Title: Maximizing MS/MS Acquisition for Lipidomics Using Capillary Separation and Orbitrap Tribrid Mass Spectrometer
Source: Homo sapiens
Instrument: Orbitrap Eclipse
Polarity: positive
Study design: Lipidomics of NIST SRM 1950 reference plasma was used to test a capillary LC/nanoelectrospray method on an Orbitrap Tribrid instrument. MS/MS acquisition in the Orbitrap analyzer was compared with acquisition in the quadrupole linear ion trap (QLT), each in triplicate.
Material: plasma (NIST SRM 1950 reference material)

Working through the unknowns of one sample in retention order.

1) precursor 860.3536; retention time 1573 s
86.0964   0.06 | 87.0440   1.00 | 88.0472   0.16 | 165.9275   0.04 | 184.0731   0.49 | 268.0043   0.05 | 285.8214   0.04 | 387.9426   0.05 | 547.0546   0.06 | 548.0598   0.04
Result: Low-mass fragments fit 87.0440 C4H7O2+, 86.0964 C5H12N+. No formula scored well. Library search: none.

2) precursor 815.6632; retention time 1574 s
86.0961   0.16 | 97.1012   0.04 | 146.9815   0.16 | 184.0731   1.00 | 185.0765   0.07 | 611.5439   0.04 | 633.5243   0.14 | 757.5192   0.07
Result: Tentatively the lipid PC O-38:3 (C46H88NO7P, [M+NH4]+).
Peaks:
- 86.0961: C5H12N+
- 184.0731: C5H15NO4P+

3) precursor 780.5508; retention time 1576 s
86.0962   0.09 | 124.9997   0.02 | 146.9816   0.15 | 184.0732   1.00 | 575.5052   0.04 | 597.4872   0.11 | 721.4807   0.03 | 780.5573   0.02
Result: Ion formula probably C42H80NNaO8P+. Class: Glycerophospholipids.
Peaks:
- 86.0962: C5H12N+
- 146.9816: C2H5NaO4P+
- 597.4872: C39H65O4+ loss of C3H15NNaO4P
- 780.5573: C42H80NNaO8P+ (precursor)

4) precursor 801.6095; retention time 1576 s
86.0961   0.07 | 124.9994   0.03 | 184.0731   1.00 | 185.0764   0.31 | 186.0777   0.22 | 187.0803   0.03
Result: Ion formula probably C42H87N2NaO8P+. This spectrum alone may not be enough to confirm it.
Peaks:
- 86.0961: C5H12N+

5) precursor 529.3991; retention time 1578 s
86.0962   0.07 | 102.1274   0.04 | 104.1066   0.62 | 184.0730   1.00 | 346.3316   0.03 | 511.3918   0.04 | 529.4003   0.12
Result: Tentative formulas, best first: C32H53N2O4+, score 0.74; C25H58N2O7P+, score 0.23. Under C32H53N2O4+: peaks explained: 104.1066 C5H14NO+, 102.1274 C6H16N+, 86.0962 C5H12N+. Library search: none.

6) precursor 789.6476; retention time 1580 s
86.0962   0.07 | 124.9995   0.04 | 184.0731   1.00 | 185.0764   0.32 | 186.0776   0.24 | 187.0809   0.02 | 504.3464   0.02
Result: Ion formula probably C44H90N2O7P+.
Peaks:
- 86.0962: C5H12N+
- 184.0731: C5H15NO4P+

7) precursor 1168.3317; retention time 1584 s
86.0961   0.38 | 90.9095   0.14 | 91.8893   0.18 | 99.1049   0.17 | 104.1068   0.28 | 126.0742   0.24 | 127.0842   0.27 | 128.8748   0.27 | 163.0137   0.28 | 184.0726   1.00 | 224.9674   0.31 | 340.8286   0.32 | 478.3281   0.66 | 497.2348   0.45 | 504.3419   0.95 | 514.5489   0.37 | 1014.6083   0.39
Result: Low-mass fragments fit 104.1068 C5H14NO+, 86.0961 C5H12N+. No formula scored well. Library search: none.

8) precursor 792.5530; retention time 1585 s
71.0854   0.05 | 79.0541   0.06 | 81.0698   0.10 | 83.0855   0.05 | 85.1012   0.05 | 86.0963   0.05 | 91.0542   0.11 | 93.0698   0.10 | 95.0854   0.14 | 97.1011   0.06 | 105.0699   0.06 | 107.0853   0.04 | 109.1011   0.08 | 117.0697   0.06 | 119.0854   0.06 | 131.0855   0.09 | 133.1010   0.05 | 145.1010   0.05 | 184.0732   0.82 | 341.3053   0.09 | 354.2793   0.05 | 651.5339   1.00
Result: Ion formula probably C45H79NO8P+. Class: Glycerophospholipids.
Peaks:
- 71.0854: C5H11+
- 79.0541: C6H7+
- 81.0698: C6H9+
- 83.0855: C6H11+
- 85.1012: C6H13+
- 86.0963: C5H12N+
- 91.0542: C7H7+
- 93.0698: C7H9+
- 95.0854: C7H11+
- 97.1011: C7H13+
- 105.0699: C8H9+
- 109.1011: C8H13+
- 117.0697: C9H9+
- 119.0854: C9H11+
- 131.0855: C10H11+
- 133.1010: C10H13+
- 145.1010: C11H13+
- 184.0732: C5H15NO4P+
- 341.3053: C21H41O3+
- 354.2793: C24H36NO+
- 651.5339: C43H71O4+ loss of C2H8NO4P

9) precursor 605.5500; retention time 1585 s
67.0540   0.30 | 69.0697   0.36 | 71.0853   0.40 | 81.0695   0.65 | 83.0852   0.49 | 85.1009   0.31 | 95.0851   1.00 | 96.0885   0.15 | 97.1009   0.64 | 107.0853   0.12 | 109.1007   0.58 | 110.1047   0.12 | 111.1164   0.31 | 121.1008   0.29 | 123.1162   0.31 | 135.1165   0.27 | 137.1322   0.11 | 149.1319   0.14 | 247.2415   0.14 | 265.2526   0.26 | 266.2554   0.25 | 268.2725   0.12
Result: Ion formula probably C39H73O4+.
Peaks:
- 67.0540: C5H7+
- 69.0697: C5H9+
- 71.0853: C5H11+
- 81.0695: C6H9+
- 83.0852: C6H11+
- 85.1009: C6H13+
- 95.0851: C7H11+
- 97.1009: C7H13+
- 107.0853: C8H11+
- 109.1007: C8H13+
- 111.1164: C8H15+
- 121.1008: C9H13+
- 123.1162: C9H15+
- 135.1165: C10H15+
- 137.1322: C10H17+
- 149.1319: C11H17+
- 247.2415: C18H31+
- 265.2526: C18H33O+

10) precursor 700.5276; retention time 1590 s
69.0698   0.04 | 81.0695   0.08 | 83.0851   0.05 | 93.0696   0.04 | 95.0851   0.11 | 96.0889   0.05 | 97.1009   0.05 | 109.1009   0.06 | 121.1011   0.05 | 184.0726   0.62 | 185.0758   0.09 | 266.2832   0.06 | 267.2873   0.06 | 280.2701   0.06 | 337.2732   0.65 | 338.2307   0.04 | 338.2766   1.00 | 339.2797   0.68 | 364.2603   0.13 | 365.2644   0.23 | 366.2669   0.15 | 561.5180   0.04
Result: Ion formula C39H75NO7P+; adduct and structure open. Class: Glycerophospholipids.
Peaks:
- 69.0698: C5H9+
- 81.0695: C6H9+
- 83.0851: C6H11+
- 95.0851: C7H11+
- 97.1009: C7H13+
- 109.1009: C8H13+
- 121.1011: C9H13+
- 184.0726: C5H15NO4P+
- 266.2832: C18H36N+
- 337.2732: C21H37O3+
- 338.2307: C19H32NO4+
- 364.2603: C18H39NO4P+

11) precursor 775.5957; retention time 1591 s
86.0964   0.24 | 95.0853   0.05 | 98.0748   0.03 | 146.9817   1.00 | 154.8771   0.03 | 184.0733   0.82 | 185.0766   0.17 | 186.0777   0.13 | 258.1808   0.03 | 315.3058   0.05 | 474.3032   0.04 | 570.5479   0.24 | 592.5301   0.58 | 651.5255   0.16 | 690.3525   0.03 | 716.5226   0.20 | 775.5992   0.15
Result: Ion formula probably C42H84N2O8P+. A better scan would help confirm this.
Peaks:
- 86.0964: C5H12N+
- 95.0853: C7H11+
- 184.0733: C5H15NO4P+
- 592.5301: C37H70NO4+ loss of C5H14NO4P
- 716.5226: C39H75NO8P+ loss of C3H9N
- 775.5992: C42H84N2O8P+ (precursor)

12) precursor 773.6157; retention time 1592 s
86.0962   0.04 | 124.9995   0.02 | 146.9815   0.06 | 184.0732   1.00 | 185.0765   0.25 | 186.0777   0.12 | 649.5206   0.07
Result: Likely the lipid SM 38:2;O3 (C43H85N2O7P, [M+H]+).
Peaks:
- 184.0732: C5H15NO4P+

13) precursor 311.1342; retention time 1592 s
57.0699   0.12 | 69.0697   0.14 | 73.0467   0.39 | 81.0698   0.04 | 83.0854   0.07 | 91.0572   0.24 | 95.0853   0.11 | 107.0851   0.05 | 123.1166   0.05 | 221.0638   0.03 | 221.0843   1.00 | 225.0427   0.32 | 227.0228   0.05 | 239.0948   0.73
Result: Likely siloxane background ion.

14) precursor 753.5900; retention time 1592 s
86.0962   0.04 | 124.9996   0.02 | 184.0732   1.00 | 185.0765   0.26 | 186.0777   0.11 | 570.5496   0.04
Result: Tentative formulas, best first: C43H82N2O6P+, score 0.49. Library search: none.

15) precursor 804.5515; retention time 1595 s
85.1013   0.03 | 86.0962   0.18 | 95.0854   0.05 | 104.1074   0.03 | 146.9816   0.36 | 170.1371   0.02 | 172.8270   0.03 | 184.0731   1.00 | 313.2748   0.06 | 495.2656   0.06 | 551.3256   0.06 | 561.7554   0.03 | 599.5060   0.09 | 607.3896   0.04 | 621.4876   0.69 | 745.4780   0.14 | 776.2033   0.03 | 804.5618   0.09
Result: Ion formula probably C44H80NNaO8P+. Class: Glycerophospholipids.
Peaks:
- 86.0962: C5H12N+
- 95.0854: C7H11+
- 146.9816: C2H5NaO4P+
- 621.4876: C41H65O4+ loss of C3H15NNaO4P
- 745.4780: C41H71NaO8P+ loss of C3H9N

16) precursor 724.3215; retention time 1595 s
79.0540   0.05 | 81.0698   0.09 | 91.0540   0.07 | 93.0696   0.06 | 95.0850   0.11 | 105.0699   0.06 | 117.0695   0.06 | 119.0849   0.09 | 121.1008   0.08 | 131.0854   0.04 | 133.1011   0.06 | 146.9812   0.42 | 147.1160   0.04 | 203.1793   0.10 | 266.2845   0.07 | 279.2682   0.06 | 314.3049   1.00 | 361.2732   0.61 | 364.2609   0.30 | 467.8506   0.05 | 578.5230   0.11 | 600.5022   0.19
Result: Low-mass fragments fit 133.1011 C10H13+, 121.1008 C9H13+, 119.0849 C9H11+, 117.0695 C9H9+, 105.0699 C8H9+, 95.0850 C7H11+, 93.0696 C7H9+, 91.0540 C7H7+, 81.0698 C6H9+. No formula scored well. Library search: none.

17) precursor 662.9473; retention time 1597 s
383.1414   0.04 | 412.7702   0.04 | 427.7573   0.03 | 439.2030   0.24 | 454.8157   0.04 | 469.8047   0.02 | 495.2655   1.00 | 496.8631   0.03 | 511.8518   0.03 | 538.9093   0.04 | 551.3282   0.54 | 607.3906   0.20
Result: Likely inorganic or metal-containing ion.

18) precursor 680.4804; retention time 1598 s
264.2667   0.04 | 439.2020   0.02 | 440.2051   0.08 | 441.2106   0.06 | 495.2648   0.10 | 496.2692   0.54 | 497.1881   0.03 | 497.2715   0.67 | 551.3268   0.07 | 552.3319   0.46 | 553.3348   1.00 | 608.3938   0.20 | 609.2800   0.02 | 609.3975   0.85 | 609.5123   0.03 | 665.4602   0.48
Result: Ion formula probably C42H67NO4P+. This spectrum alone may not be enough to confirm it.

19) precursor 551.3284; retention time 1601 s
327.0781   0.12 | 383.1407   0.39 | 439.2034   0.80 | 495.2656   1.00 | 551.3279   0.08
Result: [M+H]+ of C34H47O4P; best candidate, uncertain: bis(2,4-ditert-butylphenyl) phenyl phosphate, CC(C)(C)c1ccc(OP(=O)(Oc2ccccc2)Oc2ccc(C(C)(C)C)cc2C(C)(C)C)c(C(C)(C)C)c1. Class: Organic phosphoric acids and derivatives.
Candidates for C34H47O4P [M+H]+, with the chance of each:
- bis(2,4-ditert-butylphenyl) phenyl phosphate, CC(C)(C)c1ccc(OP(=O)(Oc2ccccc2)Oc2ccc(C(C)(C)C)cc2C(C)(C)C)c(C(C)(C)C)c1 0.55
- none of these 0.45
Peaks:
- 327.0781: C18H16O4P+
- 383.1407: C22H24O4P+ loss of C12H24
- 439.2034: C26H32O4P+ loss of C8H16
- 495.2656: C30H40O4P+ loss of C4H8
- 551.3279: C34H48O4P+ (precursor)

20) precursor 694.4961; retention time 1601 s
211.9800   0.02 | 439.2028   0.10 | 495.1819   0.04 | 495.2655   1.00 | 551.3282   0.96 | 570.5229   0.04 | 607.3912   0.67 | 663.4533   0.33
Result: Mass differences fit CH5N to 663.4533. Tentative formulas, best first: C43H69NO4P+, score 0.20. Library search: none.

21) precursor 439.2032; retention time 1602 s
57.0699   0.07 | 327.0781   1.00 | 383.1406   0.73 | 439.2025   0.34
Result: Ion formula probably C26H32O4P+. May be an in-source fragment.
Peaks:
- 57.0699: C4H9+
- 327.0781: C18H16O4P+ loss of C8H16
- 383.1406: C22H24O4P+ loss of C4H8
- 439.2025: C26H32O4P+ (precursor)

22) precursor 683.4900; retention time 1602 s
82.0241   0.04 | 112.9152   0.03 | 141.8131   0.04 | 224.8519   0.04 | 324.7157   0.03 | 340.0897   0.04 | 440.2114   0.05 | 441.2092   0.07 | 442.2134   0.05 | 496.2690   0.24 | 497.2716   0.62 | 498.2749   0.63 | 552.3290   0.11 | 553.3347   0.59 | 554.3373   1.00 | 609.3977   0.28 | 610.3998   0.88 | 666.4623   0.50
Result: Mass differences fit NH3 to 666.4623. Tentative formulas, best first: C43H63N4O3+, score 0.23. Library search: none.
